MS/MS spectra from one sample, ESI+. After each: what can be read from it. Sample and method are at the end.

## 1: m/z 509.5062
226.2191:5 243.2433:11[C14H31N2O+] 253.2646:15[C16H33N2+] 254.2468:30[C16H32NO+] 271.2719:7[C16H35N2O+] 272.2876:6 281.2894:14 282.2771:14[C18H36NO+] 283.2845:6 299.3082:11 310.3153:8 410.0668:4 491.5103:3 509.5038:100[C32H65N2O2+ precursor]
Annotation: C32H65N2O2+; most likely C32H64N2O2 as [M+H]+. No structure assigned. Class: Fatty Acyls. This scan alone may not settle the call. Confidence 0.89. Elutes at 7.0 min.
Structure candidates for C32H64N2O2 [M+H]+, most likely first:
- N-[2-(tetradecanoylamino)ethyl]hexadecanamide, CCCCCCCCCCCCCCCC(=O)NCCNC(=O)CCCCCCCCCCCCC, p=0.45
- not listed, p=0.55

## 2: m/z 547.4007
113.1275:11 193.0123:31[C9H5O5+] 194.0136:5 305.1379:100[C17H21O5+] 306.1428:24 323.1511:23 324.1482:3 435.2705:4
Annotation: [M+H]+ of C33H54O6; a weak lead is Tris(2-ethylhexyl)trimellitate, CCCCC(CC)COC(=O)c1ccc(C(=O)OCC(CC)CCCC)c(C(=O)OCC(CC)CCCC)c1 or something close to it. Class: Benzene and substituted derivatives. Confidence 0.51. Elutes at 7.2 min.
Structure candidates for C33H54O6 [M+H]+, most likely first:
- Tris(2-ethylhexyl)trimellitate, CCCCC(CC)COC(=O)c1ccc(C(=O)OCC(CC)CCCC)c(C(=O)OCC(CC)CCCC)c1, p=0.51
- trioctyl benzene-1,2,4-tricarboxylate, CCCCCCCCOC(=O)c1ccc(C(=O)OCCCCCCCC)c(C(=O)OCCCCCCCC)c1, p=0.14
- tris(6-methylheptyl) benzene-1,2,4-tricarboxylate, CC(C)CCCCCOC(=O)c1ccc(C(=O)OCCCCCC(C)C)c(C(=O)OCCCCCC(C)C)c1, p=0.09
- trioctan-2-yl benzene-1,2,4-tricarboxylate, CCCCCCC(C)OC(=O)c1ccc(C(=O)OC(C)CCCCCC)c(C(=O)OC(C)CCCCCC)c1, p=0.04
- not listed, p=0.22

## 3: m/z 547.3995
113.1298:14 193.0094:21 194.0153:5 211.0222:6[C9H7O6+] 305.1385:100[C17H21O5+] 306.1413:24 323.1499:37[C17H23O6+] 324.1514:5 435.2616:3 524.4185:3 525.3953:3 545.3924:3
Annotation: C33H55O6+; most likely C33H54O6 as [M+H]+. No structure assigned. This scan alone may not settle the call. Confidence 0.84. Elutes at 7.2 min.
Structure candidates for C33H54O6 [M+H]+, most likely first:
- Tris(2-ethylhexyl)trimellitate, CCCCC(CC)COC(=O)c1ccc(C(=O)OCC(CC)CCCC)c(C(=O)OCC(CC)CCCC)c1, p=0.28
- trioctyl benzene-1,2,4-tricarboxylate, CCCCCCCCOC(=O)c1ccc(C(=O)OCCCCCCCC)c(C(=O)OCCCCCCCC)c1, p=0.16
- CCCCCC(C)COC(=O)c1ccc(C(=O)OCCC(C)CCCC)c(C(=O)OCCCCC(C)CC)c1, p=0.03
- not listed, p=0.53

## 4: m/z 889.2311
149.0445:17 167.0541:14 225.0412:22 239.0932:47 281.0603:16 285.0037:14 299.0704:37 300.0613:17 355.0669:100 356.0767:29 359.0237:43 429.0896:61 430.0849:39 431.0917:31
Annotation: Reads as siloxane background ion. This scan alone may not settle the call. Confidence 0.93. Elutes at 7.3 min.

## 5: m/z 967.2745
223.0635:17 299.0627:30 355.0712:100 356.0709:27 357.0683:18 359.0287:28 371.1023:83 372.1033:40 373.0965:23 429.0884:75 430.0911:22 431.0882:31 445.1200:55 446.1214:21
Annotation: Reads as siloxane background ion. Confidence 0.95. Elutes at 7.3 min.

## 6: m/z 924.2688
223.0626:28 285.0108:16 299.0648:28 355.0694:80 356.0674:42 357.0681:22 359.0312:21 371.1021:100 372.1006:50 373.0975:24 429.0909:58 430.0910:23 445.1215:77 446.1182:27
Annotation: Reads as siloxane background ion. This scan alone may not settle the call. Confidence 0.93. Elutes at 7.3 min.

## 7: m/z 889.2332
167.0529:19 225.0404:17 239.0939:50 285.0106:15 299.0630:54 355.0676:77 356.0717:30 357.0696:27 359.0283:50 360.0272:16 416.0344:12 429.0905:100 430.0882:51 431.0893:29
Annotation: Reads as siloxane background ion. Confidence 0.95. Elutes at 7.3 min.

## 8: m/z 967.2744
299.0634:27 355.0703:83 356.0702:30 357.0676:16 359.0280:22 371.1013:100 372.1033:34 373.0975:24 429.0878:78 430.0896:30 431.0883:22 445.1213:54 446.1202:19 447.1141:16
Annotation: Reads as siloxane background ion. Confidence 0.95. Elutes at 7.3 min.

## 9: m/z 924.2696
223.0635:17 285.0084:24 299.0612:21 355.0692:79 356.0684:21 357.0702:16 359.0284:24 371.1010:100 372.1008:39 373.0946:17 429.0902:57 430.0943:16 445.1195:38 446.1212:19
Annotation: Reads as siloxane background ion. This scan alone may not settle the call. Confidence 0.93. Elutes at 7.3 min.

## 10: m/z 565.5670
237.1119:8 280.3342:6 281.2869:17 282.2829:49 283.2865:8 299.3041:46[C18H39N2O+] 300.3096:24 309.3251:24[C20H41N2+] 310.3124:58[C20H40NO+] 311.3105:25 327.3369:28[C20H43N2O+] 328.3481:15 507.3835:9 565.5674:100[C36H73N2O2+ precursor]
Annotation: Tentative composition C36H73N2O2+. Confidence 0.58. Elutes at 7.3 min.
Structure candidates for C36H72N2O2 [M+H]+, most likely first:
- N-[2-(hexadecanoylamino)ethyl]octadecanamide, CCCCCCCCCCCCCCCCCC(=O)NCCNC(=O)CCCCCCCCCCCCCCC, p=0.38
- N-[4-(hexadecanoylamino)butyl]hexadecanamide, CCCCCCCCCCCCCCCC(=O)NCCCCNC(=O)CCCCCCCCCCCCCCC, p=0.06
- not listed, p=0.56

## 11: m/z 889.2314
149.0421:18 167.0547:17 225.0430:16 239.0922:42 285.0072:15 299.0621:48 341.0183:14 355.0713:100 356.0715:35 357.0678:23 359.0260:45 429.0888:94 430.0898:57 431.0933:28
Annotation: Reads as siloxane background ion. Confidence 0.95. Elutes at 7.3 min.

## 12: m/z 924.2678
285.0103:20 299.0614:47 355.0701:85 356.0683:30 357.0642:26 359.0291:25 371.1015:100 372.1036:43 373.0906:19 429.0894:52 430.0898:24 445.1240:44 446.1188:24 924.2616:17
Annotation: Reads as siloxane background ion. Confidence 0.95. Elutes at 7.3 min.

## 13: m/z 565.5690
281.2707:4 281.2968:10[C18H37N2+] 282.2787:46[C18H36NO+] 283.2762:3[C17H35N2O+] 283.3041:3 299.3059:30[C18H39N2O+] 300.3136:7 309.3266:14[C20H41N2+] 310.3088:41[C20H40NO+] 311.3144:15 327.3379:31[C20H43N2O+] 328.3383:6 330.8473:3 565.5674:100[C36H73N2O2+ precursor]
Annotation: [M+H]+ of C36H72N2O2; probably N-[2-(hexadecanoylamino)ethyl]octadecanamide, CCCCCCCCCCCCCCCCCC(=O)NCCNC(=O)CCCCCCCCCCCCCCC or a near isomer. Confidence 0.71. Elutes at 7.3 min.
Structure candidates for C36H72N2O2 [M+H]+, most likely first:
- N-[2-(hexadecanoylamino)ethyl]octadecanamide, CCCCCCCCCCCCCCCCCC(=O)NCCNC(=O)CCCCCCCCCCCCCCC, p=0.71
- not listed, p=0.29

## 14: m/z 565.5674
281.2963:14[C18H37N2+] 282.2795:95[C18H36NO+] 283.2832:13 299.3088:22 309.3257:12[C20H41N2+] 310.2590:4 310.3104:99[C20H40NO+] 311.3136:13 327.3382:29[C20H43N2O+] 328.3443:4 565.5681:100[C36H73N2O2+ precursor]
Annotation: [M+H]+ of C36H72N2O2; probably N-[2-(hexadecanoylamino)ethyl]octadecanamide, CCCCCCCCCCCCCCCCCC(=O)NCCNC(=O)CCCCCCCCCCCCCCC or a near isomer. Confidence 0.72. Elutes at 7.3 min.
Structure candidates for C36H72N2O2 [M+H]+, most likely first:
- N-[2-(hexadecanoylamino)ethyl]octadecanamide, CCCCCCCCCCCCCCCCCC(=O)NCCNC(=O)CCCCCCCCCCCCCCC, p=0.72
- not listed, p=0.28

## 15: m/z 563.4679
209.1163:100[C12H17O3+] 237.1110:87[C13H17O4+] 238.1136:12 281.2953:18 282.2795:80 283.2798:19 293.1743:41[C17H25O4+] 299.3029:22 309.3235:14 310.3098:71 311.3177:14 507.4036:46[C31H55O5+] 508.4111:15 563.4692:92[C35H63O5+ precursor]
Annotation: Tentative composition C35H63O5+. The call may need more than this one scan. Confidence 0.51. Elutes at 7.4 min.

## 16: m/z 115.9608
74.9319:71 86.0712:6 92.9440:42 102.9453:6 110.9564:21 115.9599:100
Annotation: Reads as inorganic or metal-containing ion. This scan alone may not settle the call. Confidence 0.78. Elutes at 7.4 min.

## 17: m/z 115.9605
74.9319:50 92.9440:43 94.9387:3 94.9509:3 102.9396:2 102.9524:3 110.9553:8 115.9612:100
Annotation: Reads as inorganic or metal-containing ion. Confidence 0.80. Elutes at 7.5 min.

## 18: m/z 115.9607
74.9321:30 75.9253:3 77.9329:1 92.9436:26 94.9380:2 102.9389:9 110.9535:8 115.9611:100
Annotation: Reads as inorganic or metal-containing ion. Confidence 0.80. Elutes at 7.5 min.

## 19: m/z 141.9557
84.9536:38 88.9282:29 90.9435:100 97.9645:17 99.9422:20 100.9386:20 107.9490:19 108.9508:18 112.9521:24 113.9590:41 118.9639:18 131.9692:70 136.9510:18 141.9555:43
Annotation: Reads as inorganic or metal-containing ion. Confidence 0.80. Elutes at 7.5 min.

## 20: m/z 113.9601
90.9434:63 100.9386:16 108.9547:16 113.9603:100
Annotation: Reads as inorganic or metal-containing ion. Confidence 0.80. Elutes at 7.5 min.

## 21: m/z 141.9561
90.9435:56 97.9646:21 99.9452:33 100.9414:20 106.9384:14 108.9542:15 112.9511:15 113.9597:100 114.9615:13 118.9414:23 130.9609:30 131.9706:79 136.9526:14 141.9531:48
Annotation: Reads as inorganic or metal-containing ion. Confidence 0.80. Elutes at 7.5 min.

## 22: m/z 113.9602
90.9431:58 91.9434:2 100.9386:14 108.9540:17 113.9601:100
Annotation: Reads as inorganic or metal-containing ion. Confidence 0.80. Elutes at 7.6 min.

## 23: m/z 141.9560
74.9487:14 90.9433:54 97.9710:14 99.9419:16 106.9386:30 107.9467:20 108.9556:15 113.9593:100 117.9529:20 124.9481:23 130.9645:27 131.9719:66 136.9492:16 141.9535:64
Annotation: Reads as inorganic or metal-containing ion. Confidence 0.80. Elutes at 7.6 min.

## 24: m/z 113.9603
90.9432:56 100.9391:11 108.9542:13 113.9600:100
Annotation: Reads as inorganic or metal-containing ion. Confidence 0.80. Elutes at 7.6 min.

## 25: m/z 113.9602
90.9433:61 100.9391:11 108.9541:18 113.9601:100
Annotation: Reads as inorganic or metal-containing ion. Confidence 0.80. Elutes at 7.6 min.

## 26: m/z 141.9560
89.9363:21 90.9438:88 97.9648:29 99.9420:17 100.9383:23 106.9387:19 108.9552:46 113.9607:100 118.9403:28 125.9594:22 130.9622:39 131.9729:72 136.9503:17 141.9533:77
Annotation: Reads as inorganic or metal-containing ion. Confidence 0.80. Elutes at 7.6 min.

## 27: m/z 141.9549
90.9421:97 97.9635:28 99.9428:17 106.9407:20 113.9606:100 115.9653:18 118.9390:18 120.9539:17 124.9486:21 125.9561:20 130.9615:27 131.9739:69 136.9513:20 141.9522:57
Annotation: Reads as inorganic or metal-containing ion. Confidence 0.80. Elutes at 7.6 min.

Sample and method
Acquired on: maXis
Study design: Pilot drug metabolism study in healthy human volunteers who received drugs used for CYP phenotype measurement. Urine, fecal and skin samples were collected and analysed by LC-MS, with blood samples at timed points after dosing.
This injection: run type: blank
Data set: DrugMetabolism
